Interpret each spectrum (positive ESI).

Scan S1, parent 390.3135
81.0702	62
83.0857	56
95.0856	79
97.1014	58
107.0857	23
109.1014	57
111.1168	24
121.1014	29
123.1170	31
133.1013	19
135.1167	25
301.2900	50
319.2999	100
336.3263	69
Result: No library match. No formula scored well. By mass alone: 135.1167 C10H15+, 123.1170 C9H15+, 121.1014 C9H13+, 109.1014 C8H13+, 97.1014 C7H13+, 95.0856 C7H11+, 83.0857 C6H11+, 81.0702 C6H9+. RT 11.1 min.

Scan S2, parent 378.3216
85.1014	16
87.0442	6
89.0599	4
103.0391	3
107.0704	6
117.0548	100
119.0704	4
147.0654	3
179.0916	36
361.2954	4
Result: [M+NH4]+ of C20H40O5; a weak lead is methyl 2-[2-(2-tridecoxyethoxy)ethoxy]acetate, CCCCCCCCCCCCCOCCOCCOCC(=O)OC or something close to it. Confidence 0.54. RT 11.2 min.
Possible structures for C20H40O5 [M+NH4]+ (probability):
- methyl 2-[2-(2-tridecoxyethoxy)ethoxy]acetate, CCCCCCCCCCCCCOCCOCCOCC(=O)OC (54%)
- something else (46%)

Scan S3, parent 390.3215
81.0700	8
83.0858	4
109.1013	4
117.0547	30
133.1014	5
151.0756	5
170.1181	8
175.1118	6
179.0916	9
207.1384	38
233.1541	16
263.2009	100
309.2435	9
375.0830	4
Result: The ion is C21H44NO5+. A better scan would help confirm this. Some main peaks are unassigned, so the spectrum may be mixed. RT 11.2 min.

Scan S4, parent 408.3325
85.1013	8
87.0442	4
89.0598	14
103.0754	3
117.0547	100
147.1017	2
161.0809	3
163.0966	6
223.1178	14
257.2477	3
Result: Likely methyl 2-[2-[2-(2-dodecoxyethoxy)ethoxy]ethoxy]acetate, CCCCCCCCCCCCOCCOCCOCCOCC(=O)OC or a close isomer (C21H42O6, [M+NH4]+). Class: Carboxylic acids and derivatives. Confidence 0.73. RT 11.2 min.
Possible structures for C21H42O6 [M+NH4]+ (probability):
- methyl 2-[2-[2-(2-dodecoxyethoxy)ethoxy]ethoxy]acetate, CCCCCCCCCCCCOCCOCCOCCOCC(=O)OC (73%)
- something else (27%)

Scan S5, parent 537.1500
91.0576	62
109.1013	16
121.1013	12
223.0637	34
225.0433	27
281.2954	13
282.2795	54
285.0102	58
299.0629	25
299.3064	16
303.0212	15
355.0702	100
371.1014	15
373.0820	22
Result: Likely siloxane background ion. Confidence 0.95. RT 11.2 min.

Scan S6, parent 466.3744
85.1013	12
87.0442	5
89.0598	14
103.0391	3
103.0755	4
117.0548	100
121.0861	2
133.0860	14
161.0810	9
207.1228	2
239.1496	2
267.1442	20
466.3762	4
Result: [M+NH4]+ of C24H48O7; a weak lead is CCCCCCCCCCCCCOCCOCCOCCOCCOCC(=O)OC or something close to it. Class: Carboxylic acids and derivatives. Confidence 0.62. RT 11.2 min.
Possible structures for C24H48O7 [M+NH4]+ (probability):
- CCCCCCCCCCCCCOCCOCCOCCOCCOCC(=O)OC (62%)
- something else (38%)

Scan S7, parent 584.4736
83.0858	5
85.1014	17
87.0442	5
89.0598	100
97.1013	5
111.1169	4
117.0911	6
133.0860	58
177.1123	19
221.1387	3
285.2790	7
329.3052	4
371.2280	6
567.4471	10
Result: [M+NH4]+ of C30H62O9; a weak lead is CCCCCCCCCCCCCCOCCOCCOCCOCCOCCOCCOCCOCCO or something close to it. Class: Organooxygen compounds. Confidence 0.53. RT 11.3 min.
Possible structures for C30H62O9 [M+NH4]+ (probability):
- CCCCCCCCCCCCCCOCCOCCOCCOCCOCCOCCOCCOCCO (45%)
- something else (55%)

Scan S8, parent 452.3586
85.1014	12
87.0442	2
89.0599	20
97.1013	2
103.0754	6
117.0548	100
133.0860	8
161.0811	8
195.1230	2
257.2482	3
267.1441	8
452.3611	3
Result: [M+NH4]+ of C23H46O7; a weak lead is CCCCCCCCCCCCOCCOCCOCCOCCOCC(=O)OC or something close to it. Class: Carboxylic acids and derivatives. Confidence 0.61. RT 11.1 min.
Possible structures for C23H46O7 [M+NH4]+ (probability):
- CCCCCCCCCCCCOCCOCCOCCOCCOCC(=O)OC (61%)
- something else (39%)

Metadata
Source given for the study: environmental samples
Acquired on: Q Exactive
Material: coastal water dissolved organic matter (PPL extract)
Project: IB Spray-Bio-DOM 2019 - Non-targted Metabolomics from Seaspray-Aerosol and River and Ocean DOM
